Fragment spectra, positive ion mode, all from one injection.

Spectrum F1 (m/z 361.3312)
57.034 3
57.071 100 C4H9+
58.074 4
59.050 38 C3H7O+
71.086 88 C5H11+
72.090 3
80.948 5
85.102 57 C6H13+
86.105 5
90.977 68
99.117 3
117.091 6 C6H13O2+
127.148 2
137.071 2
158.964 37
184.889 8
226.951 10
320.816 2
Best ion formula, uncertain: C21H45O4+. RT = 7.0 min.
Candidates for C21H44O4 [M+H]+, with the chance of each: 1-[1-(1-dodecoxypropan-2-yloxy)propan-2-yloxy]propan-2-ol, CCCCCCCCCCCCOCC(C)OCC(C)OCC(C)O 45% | none of these 55%

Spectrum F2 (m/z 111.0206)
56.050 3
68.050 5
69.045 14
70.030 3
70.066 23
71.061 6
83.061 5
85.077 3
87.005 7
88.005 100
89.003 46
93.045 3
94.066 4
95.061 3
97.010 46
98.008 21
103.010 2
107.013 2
Unknown. RT = 7.0 min

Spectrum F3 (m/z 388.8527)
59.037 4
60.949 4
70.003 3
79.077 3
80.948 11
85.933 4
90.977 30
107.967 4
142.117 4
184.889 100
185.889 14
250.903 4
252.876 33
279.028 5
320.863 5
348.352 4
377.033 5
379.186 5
Likely inorganic or metal-containing ion. RT = 7.0 min

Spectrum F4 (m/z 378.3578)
57.034 3
57.071 100 C4H9+
58.074 5
59.050 44 C3H7O+
71.086 92 C5H11+
72.090 5
85.102 71 C6H13+
86.105 5
90.977 7
97.102 4 C7H13+
99.117 7 C7H15+
111.117 3
113.133 5 C8H17+
117.091 14 C6H13O2+
184.889 11
227.237 5
285.279 5 C18H37O2+ (loss of C3H11NO2)
361.331 3
[M+NH4]+ of C21H44O4; a weak lead is 1-[1-(1-dodecoxypropan-2-yloxy)propan-2-yloxy]propan-2-ol, CCCCCCCCCCCCOCC(C)OCC(C)OCC(C)O or something close to it. RT = 7.0 min.
Candidates for C21H44O4 [M+NH4]+, with the chance of each: 1-[1-(1-dodecoxypropan-2-yloxy)propan-2-yloxy]propan-2-ol, CCCCCCCCCCCCOCC(C)OCC(C)OCC(C)O 69% | 2-[2-(2-dodecoxypropoxy)propoxy]propan-1-ol, CCCCCCCCCCCCOC(C)COC(C)COC(C)CO 8% | none of these 23%

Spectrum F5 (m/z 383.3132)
55.055 4 C4H7+
57.071 5 C4H9+
69.071 7 C5H9+
81.070 5 C6H9+
83.086 8 C6H11+
90.977 6
95.086 5 C7H11+
97.065 3 C6H9O+
97.102 7 C7H13+
109.102 7 C8H13+
111.117 5 C8H15+
114.092 4
121.101 4 C9H13+
135.117 4 C10H15+
303.305 7
321.315 9 C20H42NaO+ (loss of CH2O3)
338.342 31
383.313 100 C21H44NaO4+ precursor
Likely formula C21H44O4 ([M+Na]+, ion C21H44NaO4+). This ion alone may not settle the call. RT = 7.0 min

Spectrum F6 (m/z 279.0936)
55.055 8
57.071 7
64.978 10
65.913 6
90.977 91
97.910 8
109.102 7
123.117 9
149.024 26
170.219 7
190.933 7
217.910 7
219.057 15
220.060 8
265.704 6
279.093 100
Best ion formula, uncertain: C18H16OP+. This scan alone may not settle the call. Some main peaks are unassigned, so the spectrum may be mixed. RT = 7.0 min

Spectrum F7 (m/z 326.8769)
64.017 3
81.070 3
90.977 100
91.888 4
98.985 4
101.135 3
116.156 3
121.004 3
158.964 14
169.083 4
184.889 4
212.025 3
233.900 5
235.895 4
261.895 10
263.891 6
Likely salt cluster ion: C2H6O6Cl2Na4K+. RT = 7.0 min

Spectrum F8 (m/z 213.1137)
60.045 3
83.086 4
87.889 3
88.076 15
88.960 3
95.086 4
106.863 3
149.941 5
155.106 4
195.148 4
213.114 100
Best ion formula, uncertain: C12H13N4+. This ion alone may not settle the call. RT = 7.0 min

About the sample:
Mass spectrometer: Q Exactive
Study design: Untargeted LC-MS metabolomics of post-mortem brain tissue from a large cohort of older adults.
Sample: run type: blank
Title: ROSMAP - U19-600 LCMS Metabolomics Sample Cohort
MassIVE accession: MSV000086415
